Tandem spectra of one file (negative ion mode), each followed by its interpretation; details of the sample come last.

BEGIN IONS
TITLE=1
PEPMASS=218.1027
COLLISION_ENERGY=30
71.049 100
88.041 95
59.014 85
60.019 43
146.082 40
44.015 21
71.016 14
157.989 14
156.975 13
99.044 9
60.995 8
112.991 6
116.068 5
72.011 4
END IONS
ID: Composition C9H16NO5-; not identified further. This scan alone may not settle the call. RT = 257 s.
Assigned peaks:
- m/z 44.015 CH2NO-
- m/z 59.014 C2H3O2-
- m/z 71.049 C4H7O-
- m/z 88.041 C3H6NO2-
- m/z 99.044 C5H7O2-
- m/z 146.082 C6H12NO3-

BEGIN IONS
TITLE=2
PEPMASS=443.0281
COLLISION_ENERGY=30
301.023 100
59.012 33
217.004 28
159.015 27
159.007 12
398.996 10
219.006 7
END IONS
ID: Fragments with one fitting formula: 59.012 C2H3O2-. Tentative formulas, best first: C17H16ClN2O8S- (score 0.13, explains 100%). RT = 257 s

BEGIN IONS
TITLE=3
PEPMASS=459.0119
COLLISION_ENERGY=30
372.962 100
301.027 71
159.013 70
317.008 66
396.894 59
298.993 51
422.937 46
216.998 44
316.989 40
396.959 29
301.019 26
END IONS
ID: Reads as inorganic or metal-containing ion. This scan alone may not settle the call. RT = 257 s

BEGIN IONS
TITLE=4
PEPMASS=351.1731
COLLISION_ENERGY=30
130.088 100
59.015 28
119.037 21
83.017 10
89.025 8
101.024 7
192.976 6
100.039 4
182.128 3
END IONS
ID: Tentative composition C14H27N2O8-. The spectrum may be mixed. RT = 258 s.
Assigned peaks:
- m/z 59.015 C2H3O2-
- m/z 89.025 C3H5O3-
- m/z 100.039 C4H6NO2-
- m/z 101.024 C4H5O3-
- m/z 130.088 C6H12NO2-

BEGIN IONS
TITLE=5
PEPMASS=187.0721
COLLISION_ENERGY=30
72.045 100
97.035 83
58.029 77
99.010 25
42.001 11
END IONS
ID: C7H11N2O4-; most likely C7H12N2O4 as [M-H]-. No structure assigned. RT = 260 s.
Assigned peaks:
- m/z 58.029 C2H4NO-
- m/z 72.045 C3H6NO-
- m/z 99.010 C4H3O3-
Chance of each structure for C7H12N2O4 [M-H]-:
- Aceglutamide, CC(=O)NC(CCC(N)=O)C(=O)O, p=0.06
- O=C(O)CNC(=O)C1CC(O)CN1, p=0.05
- 4-amino-4-oxo-2-(propanoylamino)butanoic acid, CCC(=O)NC(CC(N)=O)C(=O)O (in silico), p=0.04
- 4-acetamido-5-amino-5-oxopentanoic acid, CC(=O)NC(CCC(=O)O)C(N)=O, p=0.03
- other, p=0.82

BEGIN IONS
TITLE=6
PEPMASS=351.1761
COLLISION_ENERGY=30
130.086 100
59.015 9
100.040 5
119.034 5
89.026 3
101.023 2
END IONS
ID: Tentative composition C14H27N2O8-. RT = 262 s.
Assigned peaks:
- m/z 59.015 C2H3O2-
- m/z 100.040 C4H6NO2-
- m/z 119.034 C4H7O4-
- m/z 130.086 C6H12NO2-

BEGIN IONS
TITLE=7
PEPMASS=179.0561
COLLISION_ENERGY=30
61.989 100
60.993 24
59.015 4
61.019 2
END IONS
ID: Tentative composition C6H11O6-. Much of the strong signal is not assigned to this ion. The spectrum may be mixed. RT = 263 s

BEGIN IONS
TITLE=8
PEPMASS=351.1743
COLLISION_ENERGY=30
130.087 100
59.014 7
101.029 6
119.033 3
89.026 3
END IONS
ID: Tentative composition C14H27N2O8-. RT = 263 s.
Assigned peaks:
- m/z 59.014 C2H3O2-
- m/z 130.087 C6H12NO2-

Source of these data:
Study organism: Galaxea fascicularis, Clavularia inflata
MS platform: ABI Sciex 6600 TripleTOF
Method: HILIC, negative mode
Material: whole coral holobiont
Treatment: control (27 °C)
Time: 72 h
This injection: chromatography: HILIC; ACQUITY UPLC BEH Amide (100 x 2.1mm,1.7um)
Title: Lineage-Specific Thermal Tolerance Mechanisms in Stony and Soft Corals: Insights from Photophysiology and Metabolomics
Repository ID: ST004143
